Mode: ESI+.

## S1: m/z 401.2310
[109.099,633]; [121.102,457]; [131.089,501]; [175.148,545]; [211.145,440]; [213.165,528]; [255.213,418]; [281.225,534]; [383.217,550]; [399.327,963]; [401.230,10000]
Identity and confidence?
Best ion formula, uncertain: C22H34NaO5+. RT = 332 s

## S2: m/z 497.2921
[95.086,1442] (C7H11+); [126.022,10000]; [175.148,1542] (C13H19+); [185.134,1654]; [201.164,1791] (C15H21+); [213.164,2324] (C16H21+); [215.181,1492]; [321.257,2216] (C24H33+ (loss of C3H12O6S)); [339.269,2925] (C24H35O+ (loss of C3H10O5S)); [381.314,1831]; [399.327,3955] (C27H43O2+ (loss of H2O4S)); [400.331,1714]; [417.339,2446]; [464.280,2112]
Annotation?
Best ion formula, uncertain: C27H45O6S+. A better scan would help confirm this. RT = 317 s

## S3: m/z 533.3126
[135.117,426] (C10H15+); [145.101,583] (C11H13+); [159.117,1130] (C12H15+); [161.132,656] (C12H17+); [173.134,449]; [199.148,444] (C15H19+); [201.164,487] (C15H21+); [213.165,478]; [255.212,932] (C19H27+); [381.319,641] (C24H45OS+ (loss of C3H4O7)); [399.327,10000] (C24H47O2S+ (loss of C3H2O6)); [400.330,3110]; [401.333,421]; [417.337,1550] (C24H49O3S+ (loss of C3O5))
Which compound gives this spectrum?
[M+H]+ of C27H48O8S; a weak lead is CC(CCCC(CO)CO)C1CCC2C3C(O)CC4CC(OS(=O)(=O)O)CCC4(C)C3CC(O)C12C or something close to it. Likely class: Steroids and steroid derivatives. RT = 297 s.
Possible structures for C27H48O8S [M+H]+ (probability): 25% 5b-Cyprinol sulfate, CC(CCCC(CO)COS(=O)(=O)O)C1CCC2C3C(O)CC4CC(O)CCC4(C)C3CC(O)C12C; 9% CC(CCCC(CO)CO)C1CCC2C3C(O)CC4CC(OS(=O)(=O)O)CCC4(C)C3CC(O)C12C; 3% CC(CO)C(CCC(C)C1CCC2C3C(O)CC4CC(O)CCC4(C)C3CC(O)C12C)OS(=O)(=O)O (in silico); 63% other

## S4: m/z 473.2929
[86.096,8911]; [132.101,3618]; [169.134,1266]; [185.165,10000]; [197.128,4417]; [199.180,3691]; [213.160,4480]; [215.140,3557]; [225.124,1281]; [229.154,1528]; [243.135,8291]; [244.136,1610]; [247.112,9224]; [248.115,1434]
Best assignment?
Low-mass fragments fit 169.134 C9H17N2O+, 86.096 C5H12N+. Often a marker: 86.096 (leucine or isoleucine immonium); isomers are possible. No confident formula. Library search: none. RT = 249 s

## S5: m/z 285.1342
[121.065,746] (C8H9O+ (loss of C6H12O5)); [123.042,421]; [123.081,404] (C8H11O+ (loss of C6H10O5)); [147.043,670]; [149.095,684] (C10H13O+ (loss of C4H8O5)); [153.054,1244] (C8H9O3+ (loss of C6H12O3)); [165.055,10000] (C9H9O3+ (loss of C5H12O3)); [166.058,549]; [167.069,809] (C9H11O3+ (loss of C5H10O3)); [189.092,1047]; [203.107,1030] (C13H15O2+ (loss of CH6O4)); [207.103,5083]; [211.061,546] (C10H11O5+ (loss of C4H10O)); [221.119,701]
Best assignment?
Tentatively Cc1c(CCCC(C)O)oc(CCC(=O)O)c1C(=O)O (C14H20O6, [M+H]+). RT = 278 s.
Possible structures for C14H20O6 [M+H]+ (probability): 57% Cc1c(CCCC(C)O)oc(CCC(=O)O)c1C(=O)O; 43% other

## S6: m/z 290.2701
[88.076,1554] (C4H10NO+); [118.087,806] (C5H12NO2+ (loss of C11H24O)); [122.081,414] (C4H12NO3+ (loss of C12H24)); [135.115,401]; [242.249,10000] (C15H32NO+ (loss of CH4O2)); [243.250,1896]; [272.262,576]; [290.269,4150] (C16H36NO3+ precursor)
Identity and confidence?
C16H36NO3+; most likely C16H35NO3 as [M+H]+. No structure assigned. Likely class: Organonitrogen compounds. RT = 323 s.
Possible structures for C16H35NO3 [M+H]+ (probability): 46% N,N-bis(2-hydroxyethyl)dodecan-1-amine oxide, CCCCCCCCCCCC[N+]([O-])(CCO)CCO; 54% other

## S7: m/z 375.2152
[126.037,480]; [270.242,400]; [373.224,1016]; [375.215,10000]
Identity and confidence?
Best ion formula, uncertain: C20H32NaO5+. RT = 314 s

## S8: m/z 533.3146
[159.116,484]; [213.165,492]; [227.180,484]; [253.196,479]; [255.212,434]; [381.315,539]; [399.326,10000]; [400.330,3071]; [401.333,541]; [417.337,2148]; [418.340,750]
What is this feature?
Composition C27H49O8S+; not identified further. RT = 332 s

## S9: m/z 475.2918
[86.095,4141] (C5H12N+); [110.074,1106]; [120.080,4194] (C8H10N+); [136.076,1665] (C8H10NO+); [166.088,1106]; [185.165,2384] (C10H21N2O+); [188.072,1686]; [200.137,2260]; [205.097,1223] (C11H13N2O2+); [215.139,3821] (C10H19N2O3+); [217.138,1265]; [229.156,3530] (C11H21N2O3+); [263.140,10000] (C14H19N2O3+); [264.144,1838]
Annotation?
Best ion formula, uncertain: C25H39N4O5+. RT = 259 s

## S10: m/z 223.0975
[93.069,460]; [121.028,1221] (C7H5O2+ (loss of C5H10O2)); [127.041,576]; [135.044,809] (C8H7O2+ (loss of C4H8O2)); [139.038,3977] (C7H7O3+ (loss of C5H8O)); [152.048,1263]; [153.053,1989]; [163.075,3188] (C10H11O2+ (loss of C2H4O2)); [181.086,10000] (C10H13O3+ (loss of C2H2O)); [182.091,772]
Best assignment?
Composition C12H15O4+; not identified further. RT = 313 s.
Possible structures for C12H16O5 [M+H-H2O]+ (probability): 30% CMPF, CCCc1oc(CCC(=O)O)c(C(=O)O)c1C; 70% other

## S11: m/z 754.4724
[155.081,967] (C7H11N2O2+); [187.071,413] (C7H11N2O4+); [199.181,1013] (C11H23N2O+); [227.176,1757] (C12H23N2O2+); [243.135,838]; [261.146,429] (C12H17N6O+); [284.124,2708]; [318.166,471]; [397.208,716]; [415.220,10000] (C18H31N4O7+); [416.223,2096]; [528.303,1332] (C24H42N5O8+); [754.470,673] (C36H64N7O10+ precursor)
What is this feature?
Best ion formula, uncertain: C36H64N7O10+. RT = 269 s

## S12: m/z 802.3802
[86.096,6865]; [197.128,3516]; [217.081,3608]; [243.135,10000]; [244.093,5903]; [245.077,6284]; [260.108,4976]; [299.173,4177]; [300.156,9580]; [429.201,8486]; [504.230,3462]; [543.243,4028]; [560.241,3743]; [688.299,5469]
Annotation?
Low-mass fragments fit 86.096 C5H12N+. Often a marker: 86.096 (leucine or isoleucine immonium); isomers are possible. No confident formula. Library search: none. RT = 267 s

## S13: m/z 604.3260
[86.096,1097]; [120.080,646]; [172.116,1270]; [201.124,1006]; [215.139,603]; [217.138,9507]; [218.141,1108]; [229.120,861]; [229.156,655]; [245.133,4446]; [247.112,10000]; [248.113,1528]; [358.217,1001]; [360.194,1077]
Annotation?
Low-mass fragments fit 120.080 C8H10N+, 86.096 C5H12N+. No confident formula. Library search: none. RT = 269 s

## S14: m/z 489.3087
[86.096,3115] (C5H12N+); [120.081,4988] (C8H10N+); [130.064,1677]; [159.092,3918] (C10H11N2+); [170.060,4695] (C11H8NO+); [187.107,1814] (C8H15N2O3+); [188.072,1450]; [199.181,2325] (C11H23N2O+); [229.156,10000] (C11H21N2O3+); [230.161,1315]; [233.168,1534]; [244.165,1671] (C11H22N3O3+); [263.140,3672] (C14H19N2O3+); [302.151,5830]
Best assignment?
C26H41N4O5+; most likely C26H40N4O5 as [M+H]+. No structure assigned. A better scan would help confirm this. RT = 267 s

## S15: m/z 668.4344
[86.096,1459] (C5H12N+); [133.060,2727] (C4H9N2O3+); [169.134,5884] (C9H17N2O+); [197.129,9116] (C10H17N2O2+); [198.130,1098]; [199.181,1531] (C11H23N2O+); [201.124,2673] (C9H17N2O3+); [227.176,1284] (C12H23N2O2+); [229.119,2198]; [246.145,5098]; [310.213,3787] (C16H28N3O3+); [423.296,1288]; [442.266,10000] (C20H36N5O6+); [443.268,2517]
Annotation?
C32H58N7O8+; most likely C32H57N7O8 as [M+H]+. No structure assigned. A better scan would help confirm this. RT = 251 s

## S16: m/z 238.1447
[109.064,748] (C7H9O+ (loss of C6H11NO2)); [119.086,408] (C9H11+ (loss of C4H9NO3)); [136.112,2311] (C9H14N+ (loss of C4H6O3)); [148.076,1367] (C9H10NO+ (loss of C4H10O2)); [178.123,10000] (C11H16NO+ (loss of C2H4O2)); [179.126,879]; [238.144,957] (C13H20NO3+ precursor)
Which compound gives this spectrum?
C13H20NO3+; most likely C13H19NO3 as [M+H]+. No structure assigned. RT = 333 s

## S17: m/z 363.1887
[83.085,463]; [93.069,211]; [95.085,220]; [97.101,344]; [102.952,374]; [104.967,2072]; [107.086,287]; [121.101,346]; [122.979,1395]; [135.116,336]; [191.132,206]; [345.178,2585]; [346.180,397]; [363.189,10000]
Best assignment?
Mass differences fit H2O to 345.178. Low-mass fragments fit 135.116 C10H15+, 121.101 C9H13+, 107.086 C8H11+, 97.101 C7H13+, 95.085 C7H11+, 93.069 C7H9+, 83.085 C6H11+. No confident formula. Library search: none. RT = 313 s

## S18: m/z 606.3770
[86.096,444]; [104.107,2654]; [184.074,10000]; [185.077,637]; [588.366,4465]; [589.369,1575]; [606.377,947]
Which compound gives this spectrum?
Mass differences fit H2O to 588.366. Low-mass fragments fit 104.107 C5H14NO+. Often a marker: 104.107 (choline); isomers are possible. No confident formula. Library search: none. RT = 323 s

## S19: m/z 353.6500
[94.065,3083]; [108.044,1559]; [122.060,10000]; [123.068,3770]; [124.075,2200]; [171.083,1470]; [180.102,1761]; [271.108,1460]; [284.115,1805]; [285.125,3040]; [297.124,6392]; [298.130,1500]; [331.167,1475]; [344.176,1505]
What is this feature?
Low-mass fragments fit 122.060 C7H8NO+, 94.065 C6H8N+. No confident formula. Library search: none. RT = 264 s

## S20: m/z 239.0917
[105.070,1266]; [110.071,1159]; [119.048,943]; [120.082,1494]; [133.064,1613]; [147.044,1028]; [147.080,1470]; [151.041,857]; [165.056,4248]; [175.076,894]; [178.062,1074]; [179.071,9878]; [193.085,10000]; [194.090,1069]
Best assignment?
Mass differences fit CH2O2 to 193.085. Low-mass fragments fit 105.070 C8H9+. No confident formula. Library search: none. RT = 254 s

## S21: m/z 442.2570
[86.096,689] (C5H12N+); [104.106,2133] (C5H14NO+); [125.000,926] (C2H6O4P+); [184.074,10000] (C5H15NO4P+); [185.077,651]; [442.254,1038] (C19H41NO8P+ precursor)
What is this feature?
Tentatively the lipid LPC 11:0;O (C19H40NO8P, [M+H]+). RT = 264 s

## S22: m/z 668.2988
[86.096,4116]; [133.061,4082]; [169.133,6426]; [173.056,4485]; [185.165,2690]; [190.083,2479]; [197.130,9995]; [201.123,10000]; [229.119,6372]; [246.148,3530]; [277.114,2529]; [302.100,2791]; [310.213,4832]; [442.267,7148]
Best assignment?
Low-mass fragments fit 173.056 C6H9N2O4+, 86.096 C5H12N+. Often a marker: 86.096 (leucine or isoleucine immonium); isomers are possible. No confident formula. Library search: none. RT = 252 s

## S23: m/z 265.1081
[91.053,412]; [119.050,545] (C8H7O+ (loss of C6H10O4)); [146.059,422]; [147.043,1365] (C9H7O2+ (loss of C5H10O3)); [163.039,479] (C9H7O3+ (loss of C5H10O2)); [164.046,531]; [165.055,10000] (C9H9O3+ (loss of C5H8O2)); [166.058,1512]
Which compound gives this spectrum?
C14H17O5+; most likely C14H16O5 as [M+H]+. No structure assigned. RT = 282 s

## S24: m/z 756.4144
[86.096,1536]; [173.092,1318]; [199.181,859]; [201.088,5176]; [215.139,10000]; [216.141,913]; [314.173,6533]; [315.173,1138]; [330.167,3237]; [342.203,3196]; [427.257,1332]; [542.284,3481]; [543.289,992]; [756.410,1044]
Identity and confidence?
Low-mass fragments fit 173.092 C7H13N2O3+, 86.096 C5H12N+. Often a marker: 86.096 (leucine or isoleucine immonium); isomers are possible. No confident formula. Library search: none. RT = 251 s

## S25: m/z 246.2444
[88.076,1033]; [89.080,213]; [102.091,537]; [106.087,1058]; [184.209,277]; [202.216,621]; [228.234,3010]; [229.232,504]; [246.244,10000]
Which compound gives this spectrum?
Composition C14H32NO2+; not identified further. RT = 293 s

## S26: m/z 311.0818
[92.049,1486] (C6H6N+); [108.044,3770] (C6H6NO+); [154.061,901] (C6H8N3O2+ (loss of C6H7NO2S)); [155.069,663]; [156.011,3594] (C6H6NO2S+ (loss of C6H9N3O2)); [156.077,10000] (C6H10N3O2+ (loss of C6H5NO2S)); [157.079,623]; [173.059,822]; [218.024,873] (C6H8N3O4S+ (loss of C6H7N)); [230.080,470]; [245.104,1010] (C12H13N4O2+ (loss of H2O2S)); [311.081,1626] (C12H15N4O4S+ precursor)
Best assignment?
[M+H]+ of C12H14N4O4S, probably Sulfadimethoxine, COc1cc(NS(=O)(=O)c2ccc(N)cc2)nc(OC)n1. RT = 287 s.
Possible structures for C12H14N4O4S [M+H]+ (probability): 79% Sulfadimethoxine, COc1cc(NS(=O)(=O)c2ccc(N)cc2)nc(OC)n1; 9% sulphamoprine, COc1cc(OC)nc(NS(=O)(=O)c2ccc(N)cc2)n1; 5% Sulfadoxine, COc1ncnc(NS(=O)(=O)c2ccc(N)cc2)c1OC; 7% other

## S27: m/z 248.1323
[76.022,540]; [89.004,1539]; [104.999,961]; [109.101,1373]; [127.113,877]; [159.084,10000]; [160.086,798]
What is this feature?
Low-mass fragments fit 109.101 C8H13+. Formula candidates: C11H22NO3S+ (49% of fragment height). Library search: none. RT = 254 s

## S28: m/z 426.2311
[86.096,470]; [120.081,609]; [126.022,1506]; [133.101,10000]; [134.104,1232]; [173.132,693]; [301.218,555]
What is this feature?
Low-mass fragments fit 173.132 C13H17+, 133.101 C10H13+, 120.081 C8H10N+. No confident formula. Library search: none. RT = 269 s

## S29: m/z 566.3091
[86.095,435]; [104.107,2837] (C5H14NO+); [125.000,477] (C2H6O4P+); [184.074,10000] (C5H15NO4P+); [258.112,413] (C15H16NO3+); [534.282,550] (C25H45NO9P+ (loss of CH4O)); [566.309,3142] (C26H49NO10P+ precursor)
Which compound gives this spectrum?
Best ion formula, uncertain: C26H49NO10P+. RT = 311 s

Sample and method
Source: Kyphosus hawaiiensis
Instrument: maXis
Preparation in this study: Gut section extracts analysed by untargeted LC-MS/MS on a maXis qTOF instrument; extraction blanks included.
Setting: farmed
Treatment: mixed Sargassum and Gracilaria diet
Material: gut (foregut or midgut)
Study: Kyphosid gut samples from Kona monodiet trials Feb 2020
Tags: fish, seaweed, digestion, metabolomics
